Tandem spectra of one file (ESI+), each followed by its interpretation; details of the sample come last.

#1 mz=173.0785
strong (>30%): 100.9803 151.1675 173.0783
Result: Tentative composition C6H14NaO4+. Another ion of the same compound would help confirm this. Elutes at 9 s. Energy setting: 30.

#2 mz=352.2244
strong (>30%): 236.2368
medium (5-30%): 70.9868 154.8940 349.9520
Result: Tentative composition C16H35NO5P+. Elutes at 34 s. Energy setting: 30.

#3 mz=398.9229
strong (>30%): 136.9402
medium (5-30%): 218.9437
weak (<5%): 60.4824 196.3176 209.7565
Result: Reads as inorganic or metal-containing ion. This scan alone may not settle the call. Elutes at 26 s. Energy setting: 30.

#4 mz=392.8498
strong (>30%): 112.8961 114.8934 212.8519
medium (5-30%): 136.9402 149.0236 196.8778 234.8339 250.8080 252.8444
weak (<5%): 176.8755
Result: Reads as inorganic or metal-containing ion. The spectrum may be mixed. Elutes at 18 s. Energy setting: 30.

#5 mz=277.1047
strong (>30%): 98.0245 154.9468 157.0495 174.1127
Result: Tentative composition C10H22KO6+. Another ion of the same compound would help confirm this. The spectrum may be mixed. Elutes at 57 s. Energy setting: 30.

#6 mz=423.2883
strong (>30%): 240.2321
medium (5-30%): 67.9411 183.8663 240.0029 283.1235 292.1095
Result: [M+H]+ of C20H42N2O5S; a weak lead is CCCCCCCCCCCC(=O)NCCC[N+](C)(C)CC(O)CS(=O)(=O)[O-] or something close to it. Elutes at 30 s. Energy setting: 30.
Peak formulas, by exact mass: m/z 240.2321 C15H30NO+ (loss of C5H13NO4S)
Candidates for C20H42N2O5S [M+H]+, with the chance of each: CCCCCCCCCCCC(=O)NCCC[N+](C)(C)CC(O)CS(=O)(=O)[O-] 67%; none of these 33%

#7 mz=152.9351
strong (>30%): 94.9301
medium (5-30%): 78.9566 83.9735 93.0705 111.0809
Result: Reads as inorganic or metal-containing ion. Elutes at 18 s. Energy setting: 30.

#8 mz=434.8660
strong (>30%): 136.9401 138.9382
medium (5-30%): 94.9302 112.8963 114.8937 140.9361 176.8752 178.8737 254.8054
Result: Reads as inorganic or metal-containing ion. Elutes at 19 s. Energy setting: 30.

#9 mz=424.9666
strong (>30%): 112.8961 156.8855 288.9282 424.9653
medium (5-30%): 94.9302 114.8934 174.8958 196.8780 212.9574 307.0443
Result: Reads as inorganic or metal-containing ion. Elutes at 16 s. Energy setting: 30.

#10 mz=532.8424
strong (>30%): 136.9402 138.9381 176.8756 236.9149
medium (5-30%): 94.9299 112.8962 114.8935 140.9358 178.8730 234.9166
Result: Reads as inorganic or metal-containing ion. Elutes at 18 s. Energy setting: 30.

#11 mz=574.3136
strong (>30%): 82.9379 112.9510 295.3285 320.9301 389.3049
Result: Tentative composition C28H49NO9P+. Some main peaks are unassigned, so the spectrum may be mixed. Elutes at 69 s. Energy setting: 30.

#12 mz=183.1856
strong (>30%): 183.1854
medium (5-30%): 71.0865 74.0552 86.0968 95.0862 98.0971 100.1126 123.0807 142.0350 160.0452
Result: Composition C11H23N2+; not identified further. Elutes at 77 s. Energy setting: 30.
Peak formulas, by exact mass: m/z 71.0865 C5H11+ (loss of C6H12N2); m/z 86.0968 C5H12N+ (loss of C6H11N); m/z 95.0862 C7H11+ (loss of C4H12N2); m/z 98.0971 C6H12N+ (loss of C5H11N); m/z 100.1126 C6H14N+ (loss of C5H9N); m/z 183.1854 C11H23N2+ precursor

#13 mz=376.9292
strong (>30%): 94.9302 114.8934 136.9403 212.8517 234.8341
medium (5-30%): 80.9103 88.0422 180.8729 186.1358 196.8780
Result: Reads as inorganic or metal-containing ion. The spectrum may be mixed. Elutes at 22 s. Energy setting: 30.

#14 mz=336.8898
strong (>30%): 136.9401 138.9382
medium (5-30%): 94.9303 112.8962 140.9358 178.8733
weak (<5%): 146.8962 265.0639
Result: Reads as inorganic or metal-containing ion. Elutes at 18 s. Energy setting: 30.

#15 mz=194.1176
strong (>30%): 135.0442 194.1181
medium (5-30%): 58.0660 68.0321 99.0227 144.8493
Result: Mass differences fit C3H9N to 135.0442. Elutes at 5 s. Energy setting: 30.

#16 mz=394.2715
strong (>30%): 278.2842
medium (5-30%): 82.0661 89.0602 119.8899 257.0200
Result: Tentative composition C19H41NO5P+. Elutes at 69 s. Energy setting: 30.

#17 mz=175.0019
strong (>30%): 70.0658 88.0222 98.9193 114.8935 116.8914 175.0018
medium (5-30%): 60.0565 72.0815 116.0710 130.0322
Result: No confident match or formula. Elutes at 15 s. Energy setting: 30.

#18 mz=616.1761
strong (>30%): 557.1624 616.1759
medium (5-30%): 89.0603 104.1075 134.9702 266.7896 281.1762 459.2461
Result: Not annotated. Elutes at 85 s. Energy setting: 30.

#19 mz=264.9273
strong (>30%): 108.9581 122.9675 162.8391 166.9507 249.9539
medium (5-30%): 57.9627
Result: Reads as inorganic or metal-containing ion. Elutes at 20 s. Energy setting: 30.

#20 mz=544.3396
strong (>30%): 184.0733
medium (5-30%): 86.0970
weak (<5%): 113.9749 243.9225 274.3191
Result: Probably LPC 20:4, C28H50NO7P, as [M+H]+. Elutes at 69 s. Energy setting: 30.
Peak formulas, by exact mass: m/z 86.0970 C5H12N+; m/z 184.0733 C5H15NO4P+

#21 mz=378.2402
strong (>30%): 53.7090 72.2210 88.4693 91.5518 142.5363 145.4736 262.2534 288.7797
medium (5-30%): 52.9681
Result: Composition C18H37NO5P+; not identified further. This scan alone may not settle the call. Some main peaks are unassigned, so the spectrum may be mixed. Elutes at 47 s. Energy setting: 30.

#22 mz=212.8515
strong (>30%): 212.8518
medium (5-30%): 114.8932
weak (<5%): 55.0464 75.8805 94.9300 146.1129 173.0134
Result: Reads as inorganic or metal-containing ion. Elutes at 22 s. Energy setting: 30.

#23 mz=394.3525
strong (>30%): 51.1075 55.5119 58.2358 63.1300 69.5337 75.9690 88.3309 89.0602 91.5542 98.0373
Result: Tentative composition C21H48NO5+. This scan alone may not settle the call. Some main peaks are unassigned, so the spectrum may be mixed. Elutes at 78 s. Energy setting: 30.

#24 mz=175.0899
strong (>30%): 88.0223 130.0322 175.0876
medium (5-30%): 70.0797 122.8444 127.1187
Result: Tentative formulas, best first: C7H15N2OS+ (score 0.12, explains 60%). Mass differences fit C2H7N to 130.0322. The spectrum may be mixed. Elutes at 65 s. Energy setting: 30.

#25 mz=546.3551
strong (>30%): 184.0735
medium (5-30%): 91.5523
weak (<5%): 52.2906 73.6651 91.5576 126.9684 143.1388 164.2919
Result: Probably LPC 20:3, C28H52NO7P, as [M+H]+. Elutes at 80 s. Energy setting: 30.
Peak formulas, by exact mass: m/z 184.0735 C5H15NO4P+

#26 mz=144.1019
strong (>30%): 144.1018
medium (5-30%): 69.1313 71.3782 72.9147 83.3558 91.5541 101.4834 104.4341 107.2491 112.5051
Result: Composition C7H14NO2+; not identified further. This scan alone may not settle the call. Some main peaks are unassigned, so the spectrum may be mixed. Elutes at 49 s. Energy setting: 30.

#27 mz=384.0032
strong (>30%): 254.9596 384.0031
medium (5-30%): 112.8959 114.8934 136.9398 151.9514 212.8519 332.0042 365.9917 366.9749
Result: Reads as inorganic or metal-containing ion. Elutes at 15 s. Energy setting: 30.

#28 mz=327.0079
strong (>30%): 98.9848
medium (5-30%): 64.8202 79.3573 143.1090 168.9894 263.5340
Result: Tentative composition C9H19Cl3O4P+. Elutes at 56 s. Energy setting: 30.

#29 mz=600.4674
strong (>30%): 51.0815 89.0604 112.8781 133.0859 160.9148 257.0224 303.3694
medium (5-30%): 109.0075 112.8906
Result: [M+NH4]+ of C30H62O10; a weak lead is Polidocanol, CCCCCCCCCCCCOCCOCCOCCOCCOCCOCCOCCOCCOCCO or something close to it. Elutes at 81 s. Energy setting: 30.

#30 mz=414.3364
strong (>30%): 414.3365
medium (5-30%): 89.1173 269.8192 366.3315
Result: Tentative composition C27H44NO2+. Elutes at 42 s. Energy setting: 30.

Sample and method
Organism or sample type: Homo sapiens
MS platform: Thermo Q Exactive Orbitrap
Extract: methanol
Method: reversed-phase C18, positive mode
Clinical group: maple syrup urine disease
Material: whole blood
Sample metadata: disease state: MSUD; sample source: Whole blood
Dataset: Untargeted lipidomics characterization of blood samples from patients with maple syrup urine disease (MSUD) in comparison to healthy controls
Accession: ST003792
